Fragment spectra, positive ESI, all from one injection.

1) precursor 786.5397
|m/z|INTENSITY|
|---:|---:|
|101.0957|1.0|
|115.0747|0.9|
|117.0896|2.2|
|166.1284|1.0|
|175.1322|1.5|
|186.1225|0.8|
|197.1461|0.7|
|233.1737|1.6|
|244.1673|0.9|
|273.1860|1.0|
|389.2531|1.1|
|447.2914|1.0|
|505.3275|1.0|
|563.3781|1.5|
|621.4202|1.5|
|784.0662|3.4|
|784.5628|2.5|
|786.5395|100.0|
Best ion formula, uncertain: C46H77NO7P+. This scan alone may not settle the call. Elutes at 8.3 min.

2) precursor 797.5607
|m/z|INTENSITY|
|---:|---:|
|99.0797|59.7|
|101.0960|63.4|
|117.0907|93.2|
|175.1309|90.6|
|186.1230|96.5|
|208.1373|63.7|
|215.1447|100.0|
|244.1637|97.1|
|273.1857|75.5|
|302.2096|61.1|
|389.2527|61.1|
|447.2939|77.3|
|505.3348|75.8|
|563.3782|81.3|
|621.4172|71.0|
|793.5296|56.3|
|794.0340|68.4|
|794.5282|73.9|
By mass alone: 117.0907 C6H13O2+, 101.0960 C6H13O+. Elutes at 8.3 min.

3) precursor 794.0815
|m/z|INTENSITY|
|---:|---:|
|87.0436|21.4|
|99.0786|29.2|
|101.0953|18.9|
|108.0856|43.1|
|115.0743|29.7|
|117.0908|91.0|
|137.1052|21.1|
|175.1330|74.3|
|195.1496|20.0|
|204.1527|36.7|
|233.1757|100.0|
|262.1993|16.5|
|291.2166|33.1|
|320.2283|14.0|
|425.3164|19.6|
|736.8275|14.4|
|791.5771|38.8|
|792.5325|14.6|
By mass alone: 117.0908 C6H13O2+, 87.0436 C4H7O2+. Elutes at 8.4 min.

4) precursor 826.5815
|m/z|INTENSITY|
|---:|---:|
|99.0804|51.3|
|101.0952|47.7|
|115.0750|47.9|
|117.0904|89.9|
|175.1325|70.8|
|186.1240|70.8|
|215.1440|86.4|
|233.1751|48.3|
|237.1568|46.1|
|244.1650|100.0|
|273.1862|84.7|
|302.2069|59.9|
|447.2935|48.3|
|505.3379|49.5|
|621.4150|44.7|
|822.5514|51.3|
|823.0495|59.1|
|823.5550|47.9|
By mass alone: 115.0750 C6H11O2+, 99.0804 C6H11O+. Elutes at 8.4 min.

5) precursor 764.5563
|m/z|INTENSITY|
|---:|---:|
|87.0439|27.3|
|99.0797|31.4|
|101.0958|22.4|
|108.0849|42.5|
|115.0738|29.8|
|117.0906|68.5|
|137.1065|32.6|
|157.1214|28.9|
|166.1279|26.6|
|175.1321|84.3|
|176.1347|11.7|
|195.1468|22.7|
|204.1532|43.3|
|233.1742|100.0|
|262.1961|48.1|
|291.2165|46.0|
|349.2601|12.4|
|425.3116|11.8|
Tentatively the lipid PC O-36:6 (C44H78NO7P, [M+H]+). This scan alone may not settle the call. Elutes at 8.3 min.
Annotated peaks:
  87.0439 C4H7O2+
  99.0797 C6H11O+
  101.0958 C6H13O+
  117.0906 C6H13O2+
  157.1214 C9H17O2+
  175.1321 C9H19O3+
  233.1742 C12H25O4+
  349.2601 C21H35NO3+•

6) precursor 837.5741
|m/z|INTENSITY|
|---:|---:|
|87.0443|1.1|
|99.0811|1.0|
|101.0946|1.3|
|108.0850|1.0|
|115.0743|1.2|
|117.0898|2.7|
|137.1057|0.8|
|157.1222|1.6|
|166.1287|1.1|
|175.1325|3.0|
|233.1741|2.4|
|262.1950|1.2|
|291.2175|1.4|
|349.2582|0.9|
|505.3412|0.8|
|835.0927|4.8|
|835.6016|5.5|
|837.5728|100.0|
By mass alone: 157.1222 C9H17O2+, 87.0443 C4H7O2+. Elutes at 8.4 min.

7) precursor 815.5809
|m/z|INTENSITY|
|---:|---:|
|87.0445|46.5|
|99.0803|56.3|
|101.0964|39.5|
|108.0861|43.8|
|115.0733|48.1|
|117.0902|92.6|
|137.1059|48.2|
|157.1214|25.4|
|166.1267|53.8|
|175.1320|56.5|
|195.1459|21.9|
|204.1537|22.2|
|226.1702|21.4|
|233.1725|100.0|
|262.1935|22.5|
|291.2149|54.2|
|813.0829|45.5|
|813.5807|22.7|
By mass alone: 101.0964 C6H13O+, 99.0803 C6H11O+, 87.0445 C4H7O2+. Elutes at 8.4 min.

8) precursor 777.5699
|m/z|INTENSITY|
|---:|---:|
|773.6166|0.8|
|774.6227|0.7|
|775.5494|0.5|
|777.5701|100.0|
Best ion formula, uncertain: C40H82NaO12+. This ion alone may not settle the call. Elutes at 8.2 min.

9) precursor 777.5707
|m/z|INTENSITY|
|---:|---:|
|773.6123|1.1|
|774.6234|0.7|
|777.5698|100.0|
Best ion formula, uncertain: C40H82NaO12+. This ion alone may not settle the call. Elutes at 8.2 min.

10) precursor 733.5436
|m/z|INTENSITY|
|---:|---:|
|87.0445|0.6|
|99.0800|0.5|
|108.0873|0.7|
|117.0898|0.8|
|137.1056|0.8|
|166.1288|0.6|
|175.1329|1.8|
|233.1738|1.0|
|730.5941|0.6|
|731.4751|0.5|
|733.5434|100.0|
Tentatively CCCCCCCCCCCCCCCCCCOCCOCCOCCOCCOCCOCCOCCOCCOCCOCCO or a related isomer (C38H78O11, [M+Na]+). Class: Organooxygen compounds. This ion alone may not settle the call. Elutes at 8.3 min.
Annotated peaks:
  87.0445 C4H7O2+
  99.0800 C6H11O+
  117.0898 C6H13O2+
  175.1329 C9H19O3+
  233.1738 C12H25O4+
  733.5434 C38H78NaO11+ precursor

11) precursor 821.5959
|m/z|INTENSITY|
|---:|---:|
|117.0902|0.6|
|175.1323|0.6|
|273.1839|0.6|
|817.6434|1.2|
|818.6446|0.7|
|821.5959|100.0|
Best ion formula, uncertain: C42H86NaO13+. This ion alone may not settle the call. Elutes at 8.2 min.

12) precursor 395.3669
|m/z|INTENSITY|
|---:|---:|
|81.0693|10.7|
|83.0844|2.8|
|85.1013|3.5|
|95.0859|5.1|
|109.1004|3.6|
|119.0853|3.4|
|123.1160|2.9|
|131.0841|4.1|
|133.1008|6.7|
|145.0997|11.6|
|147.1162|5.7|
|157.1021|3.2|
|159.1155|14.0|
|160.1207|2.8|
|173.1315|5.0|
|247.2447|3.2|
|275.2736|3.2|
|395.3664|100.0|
Best ion formula, uncertain: C29H47+. Class: Steroids and steroid derivatives. Elutes at 8.2 min.
Annotated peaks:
  81.0693 C6H9+
  83.0844 C6H11+
  85.1013 C6H13+
  95.0859 C7H11+
  109.1004 C8H13+
  119.0853 C9H11+
  123.1160 C9H15+
  133.1008 C10H13+
  147.1162 C11H15+
  173.1315 C13H17+
  275.2736 C20H35+
  395.3664 C29H47+ precursor
Candidates, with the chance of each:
  Ikshusterol, CCC(CCC(C)C1CCC2C3C(O)C=C4CC(O)CCC4(C)C3CCC12C)C(C)C as [M+H-2H2O]+ 0.19
  Stigmast-4-ene-3,6-diol, CCC(CCC(C)C1CCC2C3CC(O)C4=CC(O)CCC4(C)C3CCC12C)C(C)C as [M+H-2H2O]+ 0.04
  CCC(CCC(C)C1CCC2C3C=CC4=CC=CCC4(C)C3CCC12C)C(C)C as [M+H]+ 0.04
  other 0.73

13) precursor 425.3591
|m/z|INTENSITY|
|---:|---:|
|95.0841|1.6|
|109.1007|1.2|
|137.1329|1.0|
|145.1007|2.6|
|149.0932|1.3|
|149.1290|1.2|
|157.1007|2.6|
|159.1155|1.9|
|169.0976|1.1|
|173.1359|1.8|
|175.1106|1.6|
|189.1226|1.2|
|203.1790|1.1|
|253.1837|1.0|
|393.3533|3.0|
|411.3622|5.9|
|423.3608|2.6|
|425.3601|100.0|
Best ion formula, uncertain: C24H50NaO4+. This ion alone may not settle the call. Elutes at 8.4 min.

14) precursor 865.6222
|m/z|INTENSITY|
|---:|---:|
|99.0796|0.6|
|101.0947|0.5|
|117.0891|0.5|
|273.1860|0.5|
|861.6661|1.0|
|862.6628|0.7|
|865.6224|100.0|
Best ion formula, uncertain: C44H90NaO14+. This ion alone may not settle the call. Elutes at 8.2 min.

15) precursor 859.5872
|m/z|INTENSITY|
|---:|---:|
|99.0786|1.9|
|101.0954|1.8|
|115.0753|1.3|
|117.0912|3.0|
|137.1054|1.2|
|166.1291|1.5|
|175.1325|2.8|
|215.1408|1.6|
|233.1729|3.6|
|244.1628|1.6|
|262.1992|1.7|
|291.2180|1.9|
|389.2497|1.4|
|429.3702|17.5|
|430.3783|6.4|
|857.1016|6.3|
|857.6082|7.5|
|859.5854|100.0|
By mass alone: 117.0912 C6H13O2+, 115.0753 C6H11O2+. Elutes at 8.4 min.
